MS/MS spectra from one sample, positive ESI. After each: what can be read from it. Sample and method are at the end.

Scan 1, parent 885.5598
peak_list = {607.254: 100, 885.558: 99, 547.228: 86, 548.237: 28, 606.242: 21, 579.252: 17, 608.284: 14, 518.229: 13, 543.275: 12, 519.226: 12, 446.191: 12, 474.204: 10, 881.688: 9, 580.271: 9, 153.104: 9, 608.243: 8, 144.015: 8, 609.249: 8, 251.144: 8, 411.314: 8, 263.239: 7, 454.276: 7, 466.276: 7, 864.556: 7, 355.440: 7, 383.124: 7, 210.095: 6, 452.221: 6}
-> Ion formula probably C55H73N4O6+. It comes off at 7.9 min.

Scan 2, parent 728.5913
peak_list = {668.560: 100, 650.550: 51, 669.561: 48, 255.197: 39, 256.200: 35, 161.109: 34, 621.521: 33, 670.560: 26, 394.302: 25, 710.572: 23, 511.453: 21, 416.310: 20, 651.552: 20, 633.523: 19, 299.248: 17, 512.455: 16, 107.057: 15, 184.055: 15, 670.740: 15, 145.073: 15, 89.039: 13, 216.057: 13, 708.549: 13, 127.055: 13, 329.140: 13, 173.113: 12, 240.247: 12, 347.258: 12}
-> Small ions: 127.055 C10H7+, 89.039 C7H5+. It comes off at 7.9 min.

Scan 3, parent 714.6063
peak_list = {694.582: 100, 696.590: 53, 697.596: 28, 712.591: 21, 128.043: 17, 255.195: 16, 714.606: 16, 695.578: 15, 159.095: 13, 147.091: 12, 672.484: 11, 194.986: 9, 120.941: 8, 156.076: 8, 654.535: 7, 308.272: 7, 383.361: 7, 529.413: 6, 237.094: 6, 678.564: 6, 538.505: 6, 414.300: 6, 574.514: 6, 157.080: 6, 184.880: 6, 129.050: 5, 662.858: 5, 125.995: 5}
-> Ion formula probably C45H80NO5+. It comes off at 7.8 min.

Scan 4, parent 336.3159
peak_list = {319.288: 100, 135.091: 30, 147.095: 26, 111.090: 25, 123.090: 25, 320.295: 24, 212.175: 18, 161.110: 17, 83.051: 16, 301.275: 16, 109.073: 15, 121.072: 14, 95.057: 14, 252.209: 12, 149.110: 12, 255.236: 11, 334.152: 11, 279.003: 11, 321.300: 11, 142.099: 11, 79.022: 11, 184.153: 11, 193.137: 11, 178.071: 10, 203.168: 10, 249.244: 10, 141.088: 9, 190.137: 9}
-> Neutral losses: NH3 to 319.288. Small ions: 135.091 C8H11N2+. It comes off at 7.8 min.

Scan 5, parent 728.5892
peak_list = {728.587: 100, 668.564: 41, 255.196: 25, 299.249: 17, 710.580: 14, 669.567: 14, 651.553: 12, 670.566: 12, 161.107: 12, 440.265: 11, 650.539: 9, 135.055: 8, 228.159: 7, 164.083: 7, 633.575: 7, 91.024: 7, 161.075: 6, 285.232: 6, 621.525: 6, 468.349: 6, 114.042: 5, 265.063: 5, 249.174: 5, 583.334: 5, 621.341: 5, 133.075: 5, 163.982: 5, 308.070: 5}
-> Neutral losses: C2H4O2 to 668.564, C6H6 to 650.539. Small ions: 161.107 C10H13N2+, 133.075 C8H9N2+. It comes off at 7.8 min.

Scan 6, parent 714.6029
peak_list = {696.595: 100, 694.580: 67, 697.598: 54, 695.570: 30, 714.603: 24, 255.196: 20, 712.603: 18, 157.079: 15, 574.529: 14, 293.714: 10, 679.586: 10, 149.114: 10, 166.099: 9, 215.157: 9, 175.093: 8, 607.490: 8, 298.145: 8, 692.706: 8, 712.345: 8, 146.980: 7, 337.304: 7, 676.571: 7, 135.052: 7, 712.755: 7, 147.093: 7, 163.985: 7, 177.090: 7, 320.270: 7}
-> Ion formula probably C45H80NO5+. This scan alone may not settle the call. It comes off at 7.9 min.
Peak assignments: 177.090 C11H13O2+ | 255.196 C15H27O3+ | 298.145 C18H20NO3+ | 574.529 C38H70O3+• | 696.595 C45H78NO4+ | 697.598 C45H79NO4+• | 714.603 precursor

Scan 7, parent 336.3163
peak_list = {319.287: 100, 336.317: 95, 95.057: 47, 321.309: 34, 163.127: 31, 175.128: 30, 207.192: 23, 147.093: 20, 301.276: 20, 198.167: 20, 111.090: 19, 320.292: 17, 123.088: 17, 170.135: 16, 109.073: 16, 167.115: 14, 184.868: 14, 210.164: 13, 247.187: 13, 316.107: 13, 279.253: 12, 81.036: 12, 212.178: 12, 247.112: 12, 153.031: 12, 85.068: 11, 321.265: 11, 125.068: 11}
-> Neutral losses: NH3 to 319.287, H2O + NH3 to 301.276. It comes off at 7.8 min.

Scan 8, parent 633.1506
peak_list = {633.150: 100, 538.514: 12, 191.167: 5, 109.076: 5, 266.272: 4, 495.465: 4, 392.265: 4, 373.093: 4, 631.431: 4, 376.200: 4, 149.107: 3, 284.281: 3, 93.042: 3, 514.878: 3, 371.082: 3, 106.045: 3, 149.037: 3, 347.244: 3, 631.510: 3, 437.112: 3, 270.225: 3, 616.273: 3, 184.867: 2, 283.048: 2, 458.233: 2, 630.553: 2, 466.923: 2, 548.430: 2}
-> Small ions: 149.107 C9H13N2+, 109.076 C6H9N2+. It comes off at 7.9 min.

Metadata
Instrument: maXis
Study design: Evaluation of a fecal sampling kit by LC-MS, comparing swab storage solutions of 95% versus 100% ethanol. Kit components (swabs, solutions) and solvents were run as blanks alongside human fecal swab samples.
This injection: run type: blank
Study: 20200205 FecalKit LCMS Evaluation
